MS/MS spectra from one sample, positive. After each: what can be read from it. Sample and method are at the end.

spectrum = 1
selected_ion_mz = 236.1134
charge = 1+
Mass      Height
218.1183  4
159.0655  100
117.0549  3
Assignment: [M+NH4]+ of C9H14O6, probably triacetin, CC(=O)OCC(COC(C)=O)OC(C)=O. Estimated probability 0.81. RT 1.1 min.
Candidates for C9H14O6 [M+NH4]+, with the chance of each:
- triacetin, CC(=O)OCC(COC(C)=O)OC(C)=O (81%)
- 1,1-diacetyloxypropan-2-yl acetate, CC(=O)OC(C)C(OC(C)=O)OC(C)=O (4%)
- other (15%)
Annotated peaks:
- 159.0655 C7H11O4+ (loss of C2H7NO2)

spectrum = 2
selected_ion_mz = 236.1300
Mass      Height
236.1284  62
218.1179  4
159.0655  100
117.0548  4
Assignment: Ion formula probably C13H18NO3+. Much of the strong signal is not assigned to this ion. RT 1.1 min.

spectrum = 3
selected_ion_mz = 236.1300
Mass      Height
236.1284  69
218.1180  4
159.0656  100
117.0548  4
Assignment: Ion formula probably C13H18NO3+. Much of the strong signal is not assigned to this ion. RT 1.2 min.

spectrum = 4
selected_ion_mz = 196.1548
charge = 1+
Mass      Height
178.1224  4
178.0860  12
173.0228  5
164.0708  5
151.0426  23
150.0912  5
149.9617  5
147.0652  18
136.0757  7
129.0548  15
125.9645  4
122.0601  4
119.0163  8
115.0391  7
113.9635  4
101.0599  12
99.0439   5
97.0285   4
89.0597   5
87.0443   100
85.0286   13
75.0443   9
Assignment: Likely formula C8H18O4 ([M+NH4]+, ion C8H22NO4+). Estimated probability 0.82. RT 1.1 min.
Annotated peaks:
- 75.0443 C3H7O2+
- 85.0286 C4H5O2+
- 87.0443 C4H7O2+
- 89.0597 C4H9O2+
- 99.0439 C5H7O2+ (loss of C3H15NO2)
- 101.0599 C5H9O2+ (loss of C3H13NO2)

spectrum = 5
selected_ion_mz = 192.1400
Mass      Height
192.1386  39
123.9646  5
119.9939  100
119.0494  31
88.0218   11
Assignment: Ion formula probably C12H18NO+. Much of the strong signal is not assigned to this ion. RT 1.1 min.

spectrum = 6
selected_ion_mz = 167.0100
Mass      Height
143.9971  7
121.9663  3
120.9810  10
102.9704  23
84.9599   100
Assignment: Probably not a sample metabolite as such: calcium adduct ion, CaC3H8N2O2Na+. Estimated probability 0.86. RT 1.0 min.

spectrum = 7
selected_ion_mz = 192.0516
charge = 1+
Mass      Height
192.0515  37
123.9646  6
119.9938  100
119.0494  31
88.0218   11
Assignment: Likely formula C7H13NOS2 ([M+H]+, ion C7H14NOS2+). This scan alone may not settle the call. Estimated probability 0.72. RT 1.1 min.
Annotated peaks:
- 88.0218 C3H6NS+
- 119.9938 C3H6NS2+ (loss of C4H8O)
- 192.0515 C7H14NOS2+ precursor

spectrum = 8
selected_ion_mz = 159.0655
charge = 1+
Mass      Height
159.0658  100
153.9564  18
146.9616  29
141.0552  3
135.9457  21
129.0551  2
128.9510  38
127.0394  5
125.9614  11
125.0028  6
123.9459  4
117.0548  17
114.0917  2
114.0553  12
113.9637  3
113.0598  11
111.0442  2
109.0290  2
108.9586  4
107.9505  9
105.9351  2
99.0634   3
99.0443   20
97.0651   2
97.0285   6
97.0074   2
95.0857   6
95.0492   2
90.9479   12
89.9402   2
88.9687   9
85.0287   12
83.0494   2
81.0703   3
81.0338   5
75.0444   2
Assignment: Ion formula C7H11O4+; adduct and structure open. May be an in-source fragment. RT 1.2 min.

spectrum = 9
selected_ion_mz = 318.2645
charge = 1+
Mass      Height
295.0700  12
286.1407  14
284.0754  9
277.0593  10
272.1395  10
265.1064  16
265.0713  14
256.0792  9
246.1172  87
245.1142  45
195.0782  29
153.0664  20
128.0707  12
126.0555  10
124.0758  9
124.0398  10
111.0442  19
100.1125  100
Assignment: Fragments with one fitting formula: 111.0442 C6H7O2+, 100.1125 C6H14N+. No confident formula. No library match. RT 1.1 min.

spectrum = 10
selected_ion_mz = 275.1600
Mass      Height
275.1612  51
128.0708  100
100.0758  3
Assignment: Fragments with one fitting formula: 128.0708 C6H10NO2+. Tentative formulas, best first: C12H23N2O5+, score 0.78. The first would be C12H22N2O5 as [M+H]+. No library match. RT 1.2 min.

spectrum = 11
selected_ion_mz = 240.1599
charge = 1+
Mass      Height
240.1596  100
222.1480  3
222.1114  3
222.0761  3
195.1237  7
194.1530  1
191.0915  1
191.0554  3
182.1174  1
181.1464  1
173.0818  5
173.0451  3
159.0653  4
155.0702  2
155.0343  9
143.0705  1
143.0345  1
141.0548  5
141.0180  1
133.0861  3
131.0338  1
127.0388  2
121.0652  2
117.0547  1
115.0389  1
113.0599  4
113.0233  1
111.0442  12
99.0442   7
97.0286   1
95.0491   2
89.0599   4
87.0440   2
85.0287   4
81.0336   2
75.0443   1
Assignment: Likely formula C13H21NO3 ([M+H]+, ion C13H22NO3+). Estimated probability 0.76. RT 1.1 min.
Annotated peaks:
- 75.0443 C3H7O2+
- 81.0336 C5H5O+
- 85.0287 C4H5O2+
- 87.0440 C4H7O2+
- 95.0491 C6H7O+
- 97.0286 C5H5O2+
- 99.0442 C5H7O2+
- 111.0442 C6H7O2+
- 113.0233 C5H5O3+
- 113.0599 C6H9O2+
- 115.0389 C5H7O3+
- 117.0547 C5H9O3+
- 121.0652 C8H9O+
- 127.0388 C6H7O3+
- 141.0548 C7H9O3+ (loss of C6H13N)
- 143.0705 C7H11O3+ (loss of C6H11N)
- 155.0702 C8H11O3+ (loss of C5H11N)
- 182.1174 C10H16NO2+ (loss of C3H6O)
- 240.1596 C13H22NO3+ precursor

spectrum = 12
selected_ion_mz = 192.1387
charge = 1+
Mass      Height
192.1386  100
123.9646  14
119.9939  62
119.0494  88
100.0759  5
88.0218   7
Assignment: Ion formula C12H18NO+; adduct and structure open. Class: Benzene and substituted derivatives. This scan alone may not settle the call. Estimated probability 0.97. RT 1.0 min.
Annotated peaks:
- 100.0759 C5H10NO+ (loss of C7H8)
- 119.0494 C8H7O+ (loss of C4H11N)
- 192.1386 C12H18NO+ precursor

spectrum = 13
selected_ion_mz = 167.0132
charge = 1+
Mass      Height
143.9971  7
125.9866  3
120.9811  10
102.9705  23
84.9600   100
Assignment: Likely inorganic or metal-containing ion. Estimated probability 0.80. RT 1.1 min.

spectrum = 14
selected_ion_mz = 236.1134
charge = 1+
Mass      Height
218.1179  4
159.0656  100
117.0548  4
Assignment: [M+NH4]+ of C9H14O6, probably triacetin, CC(=O)OCC(COC(C)=O)OC(C)=O. Estimated probability 0.82. RT 1.2 min.
Candidates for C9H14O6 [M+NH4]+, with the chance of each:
- triacetin, CC(=O)OCC(COC(C)=O)OC(C)=O (82%)
- 1,1-diacetyloxypropan-2-yl acetate, CC(=O)OC(C)C(OC(C)=O)OC(C)=O (4%)
- other (14%)
Annotated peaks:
- 159.0656 C7H11O4+ (loss of C2H7NO2)

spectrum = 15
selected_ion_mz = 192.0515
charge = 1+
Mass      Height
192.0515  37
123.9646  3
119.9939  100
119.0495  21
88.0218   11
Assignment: Likely formula C7H13NOS2 ([M+H]+, ion C7H14NOS2+). This scan alone may not settle the call. Estimated probability 0.72. RT 1.2 min.
Annotated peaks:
- 88.0218 C3H6NS+
- 119.9939 C3H6NS2+ (loss of C4H8O)
- 192.0515 C7H14NOS2+ precursor

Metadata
Source given for the study: environmental samples
Acquired on: Q Exactive
Preparation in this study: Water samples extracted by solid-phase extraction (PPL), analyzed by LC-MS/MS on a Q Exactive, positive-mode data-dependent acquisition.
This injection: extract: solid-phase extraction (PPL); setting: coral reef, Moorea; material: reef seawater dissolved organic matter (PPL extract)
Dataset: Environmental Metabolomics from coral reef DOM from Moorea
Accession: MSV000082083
